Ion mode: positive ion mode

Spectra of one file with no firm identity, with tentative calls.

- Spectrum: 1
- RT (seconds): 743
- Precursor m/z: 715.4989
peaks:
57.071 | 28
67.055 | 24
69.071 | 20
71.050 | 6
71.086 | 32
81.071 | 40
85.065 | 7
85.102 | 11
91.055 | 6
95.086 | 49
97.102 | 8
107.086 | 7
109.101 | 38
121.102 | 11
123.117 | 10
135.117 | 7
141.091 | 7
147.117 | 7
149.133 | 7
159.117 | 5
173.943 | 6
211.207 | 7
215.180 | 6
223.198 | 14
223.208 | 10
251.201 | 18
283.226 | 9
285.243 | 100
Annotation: Ion formula probably C39H71O11+. This ion alone may not settle the call.
Peak assignments: 57.071 = C4H9+ | 67.055 = C5H7+ | 69.071 = C5H9+ | 71.050 = C4H7O+ | 71.086 = C5H11+ | 81.071 = C6H9+ | 85.065 = C5H9O+ | 85.102 = C6H13+ | 91.055 = C7H7+ | 95.086 = C7H11+ | 97.102 = C7H13+ | 107.086 = C8H11+ | 109.101 = C8H13+ | 141.091 = C8H13O2+ | 147.117 = C11H15+ | 149.133 = C11H17+ | 159.117 = C12H15+ | 211.207 = C14H27O+

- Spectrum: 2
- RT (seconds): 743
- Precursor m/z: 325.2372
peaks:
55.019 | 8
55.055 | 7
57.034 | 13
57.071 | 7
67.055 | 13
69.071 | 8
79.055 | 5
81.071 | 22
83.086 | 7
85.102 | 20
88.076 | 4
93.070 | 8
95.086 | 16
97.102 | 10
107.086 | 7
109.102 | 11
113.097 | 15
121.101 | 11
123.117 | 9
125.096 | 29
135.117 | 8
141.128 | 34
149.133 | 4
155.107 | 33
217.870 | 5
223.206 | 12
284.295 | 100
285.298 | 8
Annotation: The ion is C19H33O4+.
Peak assignments: 55.019 = C3H3O+ | 55.055 = C4H7+ | 57.034 = C3H5O+ | 57.071 = C4H9+ | 67.055 = C5H7+ | 69.071 = C5H9+ | 79.055 = C6H7+ | 81.071 = C6H9+ | 83.086 = C6H11+ | 85.102 = C6H13+ | 93.070 = C7H9+ | 95.086 = C7H11+ | 97.102 = C7H13+ | 107.086 = C8H11+ | 109.102 = C8H13+ | 113.097 = C7H13O+ | 125.096 = C8H13O+ | 141.128 = C9H17O+ | 149.133 = C11H17+ | 155.107 = C9H15O2+ | 223.206 = C15H27O+

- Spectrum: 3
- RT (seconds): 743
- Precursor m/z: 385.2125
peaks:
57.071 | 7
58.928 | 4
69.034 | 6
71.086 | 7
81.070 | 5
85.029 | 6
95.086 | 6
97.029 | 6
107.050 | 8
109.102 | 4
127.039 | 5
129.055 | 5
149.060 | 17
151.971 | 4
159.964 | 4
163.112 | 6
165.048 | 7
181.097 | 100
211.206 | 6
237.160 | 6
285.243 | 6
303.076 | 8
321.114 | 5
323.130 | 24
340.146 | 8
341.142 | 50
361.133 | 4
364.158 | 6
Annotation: Ion formula probably C22H29N2O4+.
Peak assignments: 57.071 = C4H9+ | 69.034 = C4H5O+ | 71.086 = C5H11+ | 81.070 = C6H9+ | 85.029 = C4H5O2+ | 95.086 = C7H11+ | 97.029 = C5H5O2+ | 107.050 = C7H7O+ | 109.102 = C8H13+ | 127.039 = C6H7O3+ | 129.055 = C6H9O3+ | 149.060 = C9H9O2+ | 163.112 = C11H15O+ | 181.097 = C9H13N2O2+

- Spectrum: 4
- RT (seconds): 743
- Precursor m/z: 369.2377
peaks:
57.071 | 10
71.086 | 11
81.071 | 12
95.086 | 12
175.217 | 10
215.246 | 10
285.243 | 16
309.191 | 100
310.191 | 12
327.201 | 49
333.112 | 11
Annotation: Fragments with one fitting formula: 95.086 C7H11+, 81.071 C6H9+, 71.086 C5H11+, 57.071 C4H9+.

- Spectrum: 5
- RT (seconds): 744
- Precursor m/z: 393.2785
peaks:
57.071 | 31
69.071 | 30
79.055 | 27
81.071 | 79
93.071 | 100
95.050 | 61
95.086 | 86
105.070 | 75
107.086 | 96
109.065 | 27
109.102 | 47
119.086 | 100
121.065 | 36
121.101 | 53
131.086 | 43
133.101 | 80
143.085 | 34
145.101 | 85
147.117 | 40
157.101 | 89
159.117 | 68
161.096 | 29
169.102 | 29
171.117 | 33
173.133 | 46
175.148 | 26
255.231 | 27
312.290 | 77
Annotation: Ion C27H37O2+, likely [M+H]+ of C27H36O2; structure open. Likely class: Prenol lipids.
Peak assignments: 57.071 = C4H9+ | 69.071 = C5H9+ | 79.055 = C6H7+ | 81.071 = C6H9+ | 93.071 = C7H9+ | 95.050 = C6H7O+ | 95.086 = C7H11+ | 105.070 = C8H9+ | 107.086 = C8H11+ | 109.065 = C7H9O+ | 109.102 = C8H13+ | 119.086 = C9H11+ | 121.065 = C8H9O+ | 131.086 = C10H11+ | 133.101 = C10H13+ | 143.085 = C11H11+ | 145.101 = C11H13+ | 147.117 = C11H15+ | 157.101 = C12H13+ | 159.117 = C12H15+ | 161.096 = C11H13O+ | 169.102 = C13H13+ | 171.117 = C13H15+ | 173.133 = C13H17+
Ranked candidates for C27H36O2 [M+H]+: 37% 3-hydroxy-10'-apo-alpha-carotenal, CC(C=CC=O)=CC=CC=C(C)C=CC=C(C)C=CC1C(C)=CC(O)CC1(C)C | 63% none of these

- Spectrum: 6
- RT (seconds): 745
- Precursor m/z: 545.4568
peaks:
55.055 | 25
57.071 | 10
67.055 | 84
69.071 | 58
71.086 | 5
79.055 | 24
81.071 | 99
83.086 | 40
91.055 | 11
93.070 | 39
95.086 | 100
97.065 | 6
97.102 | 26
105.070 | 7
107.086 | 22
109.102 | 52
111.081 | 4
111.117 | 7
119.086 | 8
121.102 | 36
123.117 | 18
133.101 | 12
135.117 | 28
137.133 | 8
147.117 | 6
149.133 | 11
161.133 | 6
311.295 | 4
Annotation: Ion formula probably C35H61O4+.
Peak assignments: 55.055 = C4H7+ | 57.071 = C4H9+ | 67.055 = C5H7+ | 69.071 = C5H9+ | 71.086 = C5H11+ | 79.055 = C6H7+ | 81.071 = C6H9+ | 83.086 = C6H11+ | 91.055 = C7H7+ | 93.070 = C7H9+ | 95.086 = C7H11+ | 97.065 = C6H9O+ | 97.102 = C7H13+ | 105.070 = C8H9+ | 107.086 = C8H11+ | 109.102 = C8H13+ | 111.081 = C7H11O+ | 111.117 = C8H15+ | 119.086 = C9H11+ | 133.101 = C10H13+ | 137.133 = C10H17+ | 147.117 = C11H15+ | 149.133 = C11H17+ | 161.133 = C12H17+

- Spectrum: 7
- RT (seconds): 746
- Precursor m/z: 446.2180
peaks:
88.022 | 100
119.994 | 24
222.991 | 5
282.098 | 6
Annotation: Formula candidates: C19H37NNaO7S+ 0.09.

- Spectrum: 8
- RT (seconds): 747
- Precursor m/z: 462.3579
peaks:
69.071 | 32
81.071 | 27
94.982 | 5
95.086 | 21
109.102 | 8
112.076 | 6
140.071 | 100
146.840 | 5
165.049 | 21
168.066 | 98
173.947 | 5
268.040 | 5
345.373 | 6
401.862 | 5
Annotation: Fragments with one fitting formula: 112.076 C6H10NO+, 109.102 C8H13+, 95.086 C7H11+, 81.071 C6H9+, 69.071 C5H9+.

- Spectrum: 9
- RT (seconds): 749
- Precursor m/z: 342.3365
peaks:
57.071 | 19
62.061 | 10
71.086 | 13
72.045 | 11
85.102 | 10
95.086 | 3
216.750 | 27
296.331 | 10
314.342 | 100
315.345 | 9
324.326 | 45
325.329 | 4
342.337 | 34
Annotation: Fragments with one fitting formula: 85.102 C6H13+, 72.045 C3H6NO+, 71.086 C5H11+, 62.061 C2H8NO+, 57.071 C4H9+.

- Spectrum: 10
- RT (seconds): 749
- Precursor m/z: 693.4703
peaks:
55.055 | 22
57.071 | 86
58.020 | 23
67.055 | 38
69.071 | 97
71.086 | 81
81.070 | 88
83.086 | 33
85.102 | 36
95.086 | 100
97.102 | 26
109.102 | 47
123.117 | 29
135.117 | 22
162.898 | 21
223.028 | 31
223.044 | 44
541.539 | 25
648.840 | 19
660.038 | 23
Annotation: Fragments with one fitting formula: 109.102 C8H13+, 97.102 C7H13+, 95.086 C7H11+, 85.102 C6H13+, 83.086 C6H11+, 81.070 C6H9+, 71.086 C5H11+, 69.071 C5H9+, 67.055 C5H7+.

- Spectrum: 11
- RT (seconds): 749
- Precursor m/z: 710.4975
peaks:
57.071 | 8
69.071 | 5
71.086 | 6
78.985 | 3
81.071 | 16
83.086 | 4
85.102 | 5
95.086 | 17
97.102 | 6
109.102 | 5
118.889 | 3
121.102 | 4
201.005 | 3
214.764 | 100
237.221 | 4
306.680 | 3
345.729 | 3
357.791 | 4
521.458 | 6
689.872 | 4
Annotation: Fragments with one fitting formula: 109.102 C8H13+, 97.102 C7H13+, 95.086 C7H11+, 81.071 C6H9+, 71.086 C5H11+, 57.071 C4H9+.

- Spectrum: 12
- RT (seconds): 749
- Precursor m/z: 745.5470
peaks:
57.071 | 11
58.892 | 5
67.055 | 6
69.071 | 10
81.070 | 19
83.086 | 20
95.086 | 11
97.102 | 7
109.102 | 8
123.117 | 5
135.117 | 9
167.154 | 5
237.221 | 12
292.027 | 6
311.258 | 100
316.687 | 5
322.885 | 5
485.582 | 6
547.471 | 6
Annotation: Fragments with one fitting formula: 109.102 C8H13+, 97.102 C7H13+, 95.086 C7H11+, 83.086 C6H11+, 81.070 C6H9+, 69.071 C5H9+, 67.055 C5H7+, 57.071 C4H9+.

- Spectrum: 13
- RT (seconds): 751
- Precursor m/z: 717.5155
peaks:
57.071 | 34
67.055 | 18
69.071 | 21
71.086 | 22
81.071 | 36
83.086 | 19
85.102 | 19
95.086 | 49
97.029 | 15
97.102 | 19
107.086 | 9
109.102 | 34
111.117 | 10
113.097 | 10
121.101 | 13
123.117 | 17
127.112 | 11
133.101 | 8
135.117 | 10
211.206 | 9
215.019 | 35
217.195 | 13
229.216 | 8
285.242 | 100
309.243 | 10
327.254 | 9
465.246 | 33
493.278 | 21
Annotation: Fragments with one fitting formula: 113.097 C7H13O+, 111.117 C8H15+, 109.102 C8H13+, 107.086 C8H11+, 97.102 C7H13+, 97.029 C5H5O2+, 95.086 C7H11+, 85.102 C6H13+, 83.086 C6H11+, 81.071 C6H9+, 71.086 C5H11+, 69.071 C5H9+, 67.055 C5H7+.

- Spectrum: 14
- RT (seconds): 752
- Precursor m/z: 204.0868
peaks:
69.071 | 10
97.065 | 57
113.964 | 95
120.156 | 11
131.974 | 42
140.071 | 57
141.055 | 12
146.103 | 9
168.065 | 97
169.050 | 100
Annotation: Ion formula probably C8H14NO5+. The call may need more than this one scan.

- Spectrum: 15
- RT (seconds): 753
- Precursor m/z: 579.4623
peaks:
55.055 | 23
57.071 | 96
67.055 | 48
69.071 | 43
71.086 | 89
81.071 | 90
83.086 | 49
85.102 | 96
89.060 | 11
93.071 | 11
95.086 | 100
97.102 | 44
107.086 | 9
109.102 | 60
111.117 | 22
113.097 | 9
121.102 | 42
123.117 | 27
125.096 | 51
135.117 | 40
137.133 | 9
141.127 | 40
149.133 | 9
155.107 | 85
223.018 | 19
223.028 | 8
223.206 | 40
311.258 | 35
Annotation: Ion formula probably C33H64NaO6+.
Peak assignments: 55.055 = C4H7+ | 57.071 = C4H9+ | 67.055 = C5H7+ | 69.071 = C5H9+ | 71.086 = C5H11+ | 81.071 = C6H9+ | 83.086 = C6H11+ | 85.102 = C6H13+ | 93.071 = C7H9+ | 95.086 = C7H11+ | 97.102 = C7H13+ | 107.086 = C8H11+ | 109.102 = C8H13+ | 111.117 = C8H15+ | 113.097 = C7H13O+ | 125.096 = C8H13O+ | 137.133 = C10H17+ | 141.127 = C9H17O+ | 149.133 = C11H17+ | 155.107 = C9H15O2+ | 311.258 = C17H36NaO3+
Ranked candidates for C33H64O6 [M+Na]+: 6% CCCCCCCCCCCCCC(=O)OCC(COC(=O)CCCCCCCCCCCCC)OCOC | 4% CCCCCCCCCCCCCC(=O)OCC(COCCO)OC(=O)CCCCCCCCCCCCC (in silico) | 90% none of these

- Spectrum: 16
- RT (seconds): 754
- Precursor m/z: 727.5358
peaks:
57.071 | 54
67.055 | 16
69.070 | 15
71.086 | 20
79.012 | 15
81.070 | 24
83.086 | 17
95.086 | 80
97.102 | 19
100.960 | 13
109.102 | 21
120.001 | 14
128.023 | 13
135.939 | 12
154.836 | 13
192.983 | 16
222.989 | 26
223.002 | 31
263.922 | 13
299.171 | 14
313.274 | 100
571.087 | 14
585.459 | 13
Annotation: Fragments with one fitting formula: 109.102 C8H13+, 97.102 C7H13+, 95.086 C7H11+, 83.086 C6H11+, 81.070 C6H9+, 71.086 C5H11+, 69.070 C5H9+, 67.055 C5H7+, 57.071 C4H9+.

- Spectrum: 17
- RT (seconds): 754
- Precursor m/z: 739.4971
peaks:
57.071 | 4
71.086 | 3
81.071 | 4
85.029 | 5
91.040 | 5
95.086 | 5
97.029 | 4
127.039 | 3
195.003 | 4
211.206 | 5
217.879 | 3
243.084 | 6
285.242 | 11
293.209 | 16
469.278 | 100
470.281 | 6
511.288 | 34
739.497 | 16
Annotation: Fragments with one fitting formula: 95.086 C7H11+, 91.040 C3H7O3+.

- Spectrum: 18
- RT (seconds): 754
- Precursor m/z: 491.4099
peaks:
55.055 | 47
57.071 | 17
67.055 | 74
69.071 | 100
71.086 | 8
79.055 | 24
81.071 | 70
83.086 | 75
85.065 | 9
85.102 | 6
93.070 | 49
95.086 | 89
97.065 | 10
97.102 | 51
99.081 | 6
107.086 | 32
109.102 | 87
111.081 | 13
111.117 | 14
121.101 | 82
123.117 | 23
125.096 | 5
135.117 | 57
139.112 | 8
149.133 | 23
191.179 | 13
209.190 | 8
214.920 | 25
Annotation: Ion C31H55O4+, likely [M+H-H2O]+ of C31H56O5; structure open. Likely class: Glycerolipids.
Peak assignments: 55.055 = C4H7+ | 57.071 = C4H9+ | 67.055 = C5H7+ | 69.071 = C5H9+ | 71.086 = C5H11+ | 79.055 = C6H7+ | 81.071 = C6H9+ | 83.086 = C6H11+ | 85.065 = C5H9O+ | 85.102 = C6H13+ | 93.070 = C7H9+ | 95.086 = C7H11+ | 97.065 = C6H9O+ | 97.102 = C7H13+ | 99.081 = C6H11O+ | 107.086 = C8H11+ | 109.102 = C8H13+ | 111.081 = C7H11O+ | 111.117 = C8H15+ | 125.096 = C8H13O+ | 139.112 = C9H15O+ | 149.133 = C11H17+

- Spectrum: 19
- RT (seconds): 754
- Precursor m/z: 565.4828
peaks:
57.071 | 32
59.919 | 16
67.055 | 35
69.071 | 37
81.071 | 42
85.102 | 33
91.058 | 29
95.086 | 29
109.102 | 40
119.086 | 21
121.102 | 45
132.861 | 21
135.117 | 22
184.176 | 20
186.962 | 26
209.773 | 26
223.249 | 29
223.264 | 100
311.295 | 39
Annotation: Ion formula probably C35H65O5+.
Peak assignments: 57.071 = C4H9+ | 67.055 = C5H7+ | 69.071 = C5H9+ | 81.071 = C6H9+ | 85.102 = C6H13+ | 95.086 = C7H11+ | 109.102 = C8H13+ | 119.086 = C9H11+
